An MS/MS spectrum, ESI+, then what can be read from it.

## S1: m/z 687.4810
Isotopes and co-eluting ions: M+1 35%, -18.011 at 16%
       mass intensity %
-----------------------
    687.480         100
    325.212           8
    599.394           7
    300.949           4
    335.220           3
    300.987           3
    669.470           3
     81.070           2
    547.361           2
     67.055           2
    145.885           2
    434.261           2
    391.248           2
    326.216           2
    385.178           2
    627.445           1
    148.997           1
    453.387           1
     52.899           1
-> Best ion formula, uncertain: C39H68NaO8+. It comes off at 603 s. CE 40.

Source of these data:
Sample origin: Triticum aestivum
Acquired on: Thermo Q Exactive HF-X Orbitrap
Sample: strain: Zhoumai 22; extract: 80% methanol; method: positive polarity, C18; material: grain; cultivar: ZM22; chromatography: Reversed phase; Thermo Hypersil GOLD C18 (100 x 2.1mm, 1.9um)
Dataset: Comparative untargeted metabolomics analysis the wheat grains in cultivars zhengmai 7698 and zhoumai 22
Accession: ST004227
